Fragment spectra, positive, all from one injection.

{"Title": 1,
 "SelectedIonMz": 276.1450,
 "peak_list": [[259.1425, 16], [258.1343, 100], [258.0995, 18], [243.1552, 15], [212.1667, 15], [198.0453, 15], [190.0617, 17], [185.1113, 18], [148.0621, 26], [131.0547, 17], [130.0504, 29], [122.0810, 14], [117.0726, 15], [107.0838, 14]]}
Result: Ion formula C12H22NO6+; adduct and structure open. This scan alone may not settle the call. It comes off at 2.3 min.

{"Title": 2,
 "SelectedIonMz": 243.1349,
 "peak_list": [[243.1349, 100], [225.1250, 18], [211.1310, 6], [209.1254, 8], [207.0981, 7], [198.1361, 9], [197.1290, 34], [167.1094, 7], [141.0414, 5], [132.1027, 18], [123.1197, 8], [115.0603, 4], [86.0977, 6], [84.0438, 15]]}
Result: C11H19N2O4+; most likely C11H18N2O4 as [M+H]+. No structure assigned. Class: Carboxylic acids and derivatives. Estimated probability 0.77. It comes off at 2.4 min.
Possible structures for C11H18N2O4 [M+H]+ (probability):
- Pyroglutamylleucine, CC(C)CC(NC(=O)C1CCC(=O)N1)C(=O)O (0.38)
- PyroglutamylIsoleucine, CCC(C)C(NC(=O)C1CCC(=O)N1)C(=O)O (0.11)
- 2-[(5-oxopyrrolidine-2-carbonyl)amino]hexanoic acid, CCCCC(NC(=O)C1CCC(=O)N1)C(=O)O (0.04)
- not listed (0.47)
Annotated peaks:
- 243.1349: precursor
- 225.1250: C11H17N2O3+ loss of H2O
- 197.1290: C10H17N2O2+ loss of CH2O2
- 132.1027: C6H14NO2+
- 86.0977: C5H12N+
- 84.0438: C4H6NO+

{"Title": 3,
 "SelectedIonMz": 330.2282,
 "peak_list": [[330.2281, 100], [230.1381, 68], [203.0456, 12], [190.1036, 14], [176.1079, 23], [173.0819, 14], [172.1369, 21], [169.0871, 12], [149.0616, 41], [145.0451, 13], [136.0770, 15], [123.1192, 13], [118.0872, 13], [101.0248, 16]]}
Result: Tentative composition C17H32NO5+. This scan alone may not settle the call. Estimated probability 0.69. It comes off at 2.4 min.
Annotated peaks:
- 330.2281: precursor
- 230.1381: C11H20NO4+
- 176.1079: C11H14NO+
- 173.0819: C8H13O4+
- 169.0871: C9H13O3+
- 149.0616: C9H9O2+
- 136.0770: C8H10NO+
- 118.0872: C5H12NO2+
- 101.0248: C4H5O3+

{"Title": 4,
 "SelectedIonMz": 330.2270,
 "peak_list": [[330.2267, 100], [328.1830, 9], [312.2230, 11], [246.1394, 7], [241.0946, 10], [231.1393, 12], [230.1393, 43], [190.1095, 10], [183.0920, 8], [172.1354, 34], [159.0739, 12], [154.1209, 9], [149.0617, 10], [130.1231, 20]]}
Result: Tentative composition C17H32NO5+. This scan alone may not settle the call. It comes off at 2.4 min.

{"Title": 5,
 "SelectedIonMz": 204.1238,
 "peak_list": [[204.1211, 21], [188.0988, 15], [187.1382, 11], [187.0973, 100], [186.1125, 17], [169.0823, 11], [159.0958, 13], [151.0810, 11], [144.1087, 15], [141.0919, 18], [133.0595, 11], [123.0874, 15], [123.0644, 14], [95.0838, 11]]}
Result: Tentative composition C9H18NO4+. Estimated probability 0.55. It comes off at 2.4 min.
Annotated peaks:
- 204.1211: precursor
- 187.0973: C9H15O4+ loss of NH3
- 186.1125: C9H16NO3+ loss of H2O
- 141.0919: C8H13O2+ loss of CH5NO2
- 123.0644: C4H11O4+ loss of C5H7N
- 95.0838: C7H11+

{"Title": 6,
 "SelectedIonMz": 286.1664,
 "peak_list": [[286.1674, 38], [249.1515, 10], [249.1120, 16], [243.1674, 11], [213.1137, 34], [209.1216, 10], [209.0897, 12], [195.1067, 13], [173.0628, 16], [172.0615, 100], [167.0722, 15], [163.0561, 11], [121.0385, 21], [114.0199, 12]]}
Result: C14H24NO5+; most likely C14H23NO5 as [M+H]+. No structure assigned. Class: Carboxylic acids and derivatives. This scan alone may not settle the call. Estimated probability 0.88. It comes off at 2.5 min.
Annotated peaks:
- 286.1674: precursor
- 213.1137: C11H17O4+ loss of C3H7NO
- 172.0615: C7H10NO4+
- 167.0722: C9H11O3+
- 114.0199: C4H4NO3+

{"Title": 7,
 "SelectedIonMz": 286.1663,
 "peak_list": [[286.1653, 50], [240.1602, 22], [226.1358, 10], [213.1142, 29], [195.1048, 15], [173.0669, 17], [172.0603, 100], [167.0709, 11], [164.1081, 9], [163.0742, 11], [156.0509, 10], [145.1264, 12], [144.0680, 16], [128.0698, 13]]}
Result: C14H24NO5+; most likely C14H23NO5 as [M+H]+. No structure assigned. Class: Carboxylic acids and derivatives. This scan alone may not settle the call. Estimated probability 0.88. It comes off at 2.5 min.
Annotated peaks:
- 286.1653: precursor
- 240.1602: C13H22NO3+ loss of CH2O2
- 213.1142: C11H17O4+ loss of C3H7NO
- 172.0603: C7H10NO4+
- 167.0709: C9H11O3+
- 164.1081: C10H14NO+
- 128.0698: C6H10NO2+

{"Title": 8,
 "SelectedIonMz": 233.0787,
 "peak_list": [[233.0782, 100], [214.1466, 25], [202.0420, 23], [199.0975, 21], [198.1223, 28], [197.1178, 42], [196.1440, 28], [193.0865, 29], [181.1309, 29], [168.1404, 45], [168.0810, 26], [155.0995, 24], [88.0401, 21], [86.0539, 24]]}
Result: Tentative composition C11H14NaO4+. Another ion of the same compound would help confirm this. Much of the strong signal is not assigned to this ion. It comes off at 2.5 min.

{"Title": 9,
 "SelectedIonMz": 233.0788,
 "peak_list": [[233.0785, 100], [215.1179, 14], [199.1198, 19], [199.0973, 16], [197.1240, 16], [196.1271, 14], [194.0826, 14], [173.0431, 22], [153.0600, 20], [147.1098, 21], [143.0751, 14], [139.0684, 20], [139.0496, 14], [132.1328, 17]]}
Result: Tentative composition C11H14NaO4+. Another ion of the same compound would help confirm this. Much of the strong signal is not assigned to this ion. It comes off at 2.5 min.

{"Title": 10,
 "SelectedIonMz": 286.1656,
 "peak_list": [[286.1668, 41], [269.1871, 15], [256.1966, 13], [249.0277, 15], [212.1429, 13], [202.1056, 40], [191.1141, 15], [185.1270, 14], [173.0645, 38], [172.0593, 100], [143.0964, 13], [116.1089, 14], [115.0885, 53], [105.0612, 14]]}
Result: C14H24NO5+; most likely C14H23NO5 as [M+H]+. No structure assigned. Class: Carboxylic acids and derivatives. This scan alone may not settle the call. Estimated probability 0.90. It comes off at 2.5 min.
Annotated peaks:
- 286.1668: precursor
- 202.1056: C9H16NO4+ loss of C5H8O
- 172.0593: C7H10NO4+
- 116.1089: C6H14NO+

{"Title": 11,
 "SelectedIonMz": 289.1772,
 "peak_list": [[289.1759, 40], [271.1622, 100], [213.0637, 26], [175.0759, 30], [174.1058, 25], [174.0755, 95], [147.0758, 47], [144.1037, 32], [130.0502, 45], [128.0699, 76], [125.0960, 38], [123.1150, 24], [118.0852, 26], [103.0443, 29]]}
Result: C13H25N2O5+; most likely C13H24N2O5 as [M+H]+. No structure assigned. This scan alone may not settle the call. Estimated probability 0.77. It comes off at 2.6 min.
Possible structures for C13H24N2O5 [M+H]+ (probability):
- 5-amino-2-(3-hydroxyoctanoylamino)-5-oxopentanoic acid, CCCCCC(O)CC(=O)NC(CCC(N)=O)C(=O)O (in silico) (0.13)
- CCCCC(C)(O)CC(=O)NC(CCC(N)=O)C(=O)O (0.05)
- not listed (0.82)
Annotated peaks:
- 289.1759: precursor
- 271.1622: C13H23N2O4+ loss of H2O
- 174.0755: C7H12NO4+
- 147.0758: C5H11N2O3+
- 144.1037: C7H14NO2+
- 130.0502: C5H8NO3+
- 128.0699: C6H10NO2+
- 125.0960: C8H13O+
- 123.1150: C9H15+
- 118.0852: C5H12NO2+

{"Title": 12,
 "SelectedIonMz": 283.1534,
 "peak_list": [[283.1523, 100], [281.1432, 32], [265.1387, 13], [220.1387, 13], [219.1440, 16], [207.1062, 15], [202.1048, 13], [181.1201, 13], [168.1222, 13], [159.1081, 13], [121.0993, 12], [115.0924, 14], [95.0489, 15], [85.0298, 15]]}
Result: Tentative composition C15H23O5+. This scan alone may not settle the call. Much of the strong signal is not assigned to this ion. It comes off at 2.6 min.

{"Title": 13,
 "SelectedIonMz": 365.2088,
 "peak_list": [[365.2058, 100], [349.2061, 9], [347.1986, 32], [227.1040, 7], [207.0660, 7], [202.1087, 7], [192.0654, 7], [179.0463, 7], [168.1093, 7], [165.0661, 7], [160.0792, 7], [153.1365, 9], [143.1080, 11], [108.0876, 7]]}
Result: Losses from the precursor: H2O to 347.1986. No confident formula. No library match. It comes off at 2.6 min.

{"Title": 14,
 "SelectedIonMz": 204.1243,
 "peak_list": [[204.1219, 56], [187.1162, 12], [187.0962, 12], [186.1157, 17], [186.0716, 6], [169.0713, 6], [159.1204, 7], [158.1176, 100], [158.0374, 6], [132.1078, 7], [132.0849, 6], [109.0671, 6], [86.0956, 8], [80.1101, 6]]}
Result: Tentative composition C9H18NO4+. Class: Carboxylic acids and derivatives. Estimated probability 0.73. It comes off at 2.6 min.
Annotated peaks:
- 204.1219: precursor
- 187.0962: C9H15O4+ loss of NH3
- 158.1176: C8H16NO2+ loss of CH2O2
- 86.0956: C5H12N+

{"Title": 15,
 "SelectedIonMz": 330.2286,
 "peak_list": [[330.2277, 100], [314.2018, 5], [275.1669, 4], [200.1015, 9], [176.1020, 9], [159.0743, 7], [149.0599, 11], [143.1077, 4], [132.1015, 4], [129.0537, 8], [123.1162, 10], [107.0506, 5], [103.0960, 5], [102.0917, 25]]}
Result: Tentative composition C17H32NO5+. This scan alone may not settle the call. It comes off at 2.6 min.

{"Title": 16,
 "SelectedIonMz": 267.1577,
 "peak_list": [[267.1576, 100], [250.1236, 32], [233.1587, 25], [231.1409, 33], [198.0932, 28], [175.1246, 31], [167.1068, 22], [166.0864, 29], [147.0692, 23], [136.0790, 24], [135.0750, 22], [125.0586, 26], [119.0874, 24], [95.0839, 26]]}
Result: Tentative composition C15H23O4+. Much of the strong signal is not assigned to this ion. It comes off at 2.7 min.

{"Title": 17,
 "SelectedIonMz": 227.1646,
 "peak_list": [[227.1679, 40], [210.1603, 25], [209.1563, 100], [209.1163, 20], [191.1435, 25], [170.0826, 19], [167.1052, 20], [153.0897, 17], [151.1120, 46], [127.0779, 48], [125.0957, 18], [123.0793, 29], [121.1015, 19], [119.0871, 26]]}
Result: Tentative composition C13H23O3+. It comes off at 2.7 min.

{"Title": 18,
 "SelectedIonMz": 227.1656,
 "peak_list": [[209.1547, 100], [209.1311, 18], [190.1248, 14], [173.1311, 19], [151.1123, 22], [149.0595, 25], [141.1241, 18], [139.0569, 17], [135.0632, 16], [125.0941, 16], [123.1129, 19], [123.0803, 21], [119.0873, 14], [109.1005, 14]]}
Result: Tentative composition C13H23O3+. It comes off at 2.7 min.

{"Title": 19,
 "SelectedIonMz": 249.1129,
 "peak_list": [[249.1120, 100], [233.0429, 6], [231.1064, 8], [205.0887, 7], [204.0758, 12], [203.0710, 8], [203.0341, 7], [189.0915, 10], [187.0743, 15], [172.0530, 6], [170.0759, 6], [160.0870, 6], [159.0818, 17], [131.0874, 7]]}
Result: Tentative composition C14H17O4+. It comes off at 2.7 min.

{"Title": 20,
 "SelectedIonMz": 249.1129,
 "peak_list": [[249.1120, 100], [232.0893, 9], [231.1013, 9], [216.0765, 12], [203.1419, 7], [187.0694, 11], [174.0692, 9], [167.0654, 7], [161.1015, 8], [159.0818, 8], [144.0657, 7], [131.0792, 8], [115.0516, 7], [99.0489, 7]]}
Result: Tentative composition C14H17O4+. It comes off at 2.8 min.

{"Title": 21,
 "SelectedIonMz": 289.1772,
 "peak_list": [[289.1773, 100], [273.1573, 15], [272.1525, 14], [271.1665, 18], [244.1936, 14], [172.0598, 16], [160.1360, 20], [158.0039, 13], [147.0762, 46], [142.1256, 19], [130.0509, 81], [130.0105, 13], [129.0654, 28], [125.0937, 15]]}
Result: C13H25N2O5+; most likely C13H24N2O5 as [M+H]+. No structure assigned. Class: Carboxylic acids and derivatives. Estimated probability 0.79. It comes off at 2.8 min.
Possible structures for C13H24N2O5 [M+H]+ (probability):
- 5-amino-2-(3-hydroxyoctanoylamino)-5-oxopentanoic acid, CCCCCC(O)CC(=O)NC(CCC(N)=O)C(=O)O (in silico) (0.11)
- CCCCC(C)(O)CC(=O)NC(CCC(N)=O)C(=O)O (0.07)
- not listed (0.82)
Annotated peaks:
- 289.1773: precursor
- 272.1525: C13H22NO5+ loss of NH3
- 271.1665: C13H23N2O4+ loss of H2O
- 172.0598: C7H10NO4+
- 147.0762: C5H11N2O3+
- 130.0509: C5H8NO3+
- 129.0654: C5H9N2O2+

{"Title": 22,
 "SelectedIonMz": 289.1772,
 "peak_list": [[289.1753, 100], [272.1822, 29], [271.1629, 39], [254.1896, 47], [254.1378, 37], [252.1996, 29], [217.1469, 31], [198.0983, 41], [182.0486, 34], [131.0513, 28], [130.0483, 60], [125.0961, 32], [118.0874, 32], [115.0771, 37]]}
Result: Ion formula C13H25N2O5+; adduct and structure open. This scan alone may not settle the call. It comes off at 2.8 min.

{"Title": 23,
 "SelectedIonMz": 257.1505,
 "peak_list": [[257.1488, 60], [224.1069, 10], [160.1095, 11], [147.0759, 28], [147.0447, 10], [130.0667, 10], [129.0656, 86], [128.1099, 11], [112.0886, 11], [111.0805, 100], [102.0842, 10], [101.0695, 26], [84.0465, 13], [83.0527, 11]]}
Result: C12H21N2O4+; most likely C12H20N2O4 as [M+H]+. No structure assigned. Class: Carboxylic acids and derivatives. This scan alone may not settle the call. Estimated probability 0.92. It comes off at 2.8 min.
Possible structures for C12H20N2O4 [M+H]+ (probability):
- N(2)-[(2E)-3-methylhex-2-enoyl]-glutamine, CCCC(C)=CC(=O)NC(CCC(N)=O)C(=O)O (0.30)
- not listed (0.70)
Annotated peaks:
- 257.1488: precursor
- 147.0759: C5H11N2O3+
- 147.0447: C9H7O2+
- 129.0656: C5H9N2O2+
- 111.0805: C7H11O+
- 101.0695: C4H9N2O+

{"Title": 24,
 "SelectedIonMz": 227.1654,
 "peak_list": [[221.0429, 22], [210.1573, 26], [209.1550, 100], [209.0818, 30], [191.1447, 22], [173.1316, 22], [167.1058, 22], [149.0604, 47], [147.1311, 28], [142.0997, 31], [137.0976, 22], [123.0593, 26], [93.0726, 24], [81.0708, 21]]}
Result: Tentative composition C13H23O3+. Much of the strong signal is not assigned to this ion. It comes off at 2.8 min.

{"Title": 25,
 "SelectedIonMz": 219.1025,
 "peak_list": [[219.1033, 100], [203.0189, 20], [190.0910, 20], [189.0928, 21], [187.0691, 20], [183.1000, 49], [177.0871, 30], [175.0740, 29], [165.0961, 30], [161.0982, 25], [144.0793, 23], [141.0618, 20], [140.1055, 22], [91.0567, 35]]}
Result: Tentative composition C13H15O3+. This scan alone may not settle the call. It comes off at 2.8 min.

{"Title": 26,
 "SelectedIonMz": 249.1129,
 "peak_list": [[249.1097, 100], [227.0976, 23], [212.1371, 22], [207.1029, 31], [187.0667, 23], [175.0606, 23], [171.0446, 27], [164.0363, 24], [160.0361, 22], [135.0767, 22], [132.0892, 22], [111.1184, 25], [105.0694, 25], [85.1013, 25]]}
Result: Ion formula C14H17O4+; adduct and structure open. This scan alone may not settle the call. Much of the strong signal is not assigned to this ion. It comes off at 2.9 min.

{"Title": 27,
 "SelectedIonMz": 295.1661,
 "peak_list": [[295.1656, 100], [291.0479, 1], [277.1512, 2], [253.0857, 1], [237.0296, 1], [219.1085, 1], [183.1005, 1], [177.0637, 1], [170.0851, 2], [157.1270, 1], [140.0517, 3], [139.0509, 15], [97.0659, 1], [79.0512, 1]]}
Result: C15H23N2O4+; most likely C15H22N2O4 as [M+H]+. No structure assigned. This scan alone may not settle the call. Estimated probability 0.79. It comes off at 2.9 min.
Annotated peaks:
- 295.1656: precursor
- 183.1005: C10H15O3+
- 139.0509: C6H7N2O2+
- 97.0659: C6H9O+

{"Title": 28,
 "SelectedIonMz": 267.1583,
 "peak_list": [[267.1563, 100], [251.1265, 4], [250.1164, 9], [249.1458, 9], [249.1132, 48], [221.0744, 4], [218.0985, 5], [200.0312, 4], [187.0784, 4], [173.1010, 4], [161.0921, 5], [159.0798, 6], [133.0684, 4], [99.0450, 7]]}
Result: Tentative composition C15H23O4+. This scan alone may not settle the call. It comes off at 2.9 min.

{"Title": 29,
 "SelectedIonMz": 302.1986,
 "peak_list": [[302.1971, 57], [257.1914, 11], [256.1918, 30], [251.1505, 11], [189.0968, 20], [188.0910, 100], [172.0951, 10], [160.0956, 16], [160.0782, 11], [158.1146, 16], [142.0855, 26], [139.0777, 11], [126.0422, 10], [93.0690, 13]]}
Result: Tentative composition C15H28NO5+. This scan alone may not settle the call. Estimated probability 0.70. It comes off at 2.9 min.
Annotated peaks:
- 256.1918: C14H26NO3+ loss of CH2O2
- 188.0910: C8H14NO4+
- 172.0951: C8H14NO3+
- 160.0956: C7H14NO3+
- 142.0855: C7H12NO2+
- 93.0690: C7H9+

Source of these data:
Species: Homo sapiens
Acquired on: maXis
Time: Week 11
Method: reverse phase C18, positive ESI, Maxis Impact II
Material: skin swab, armpit
Clinical group: healthy
Data set: Lululemon clothes study
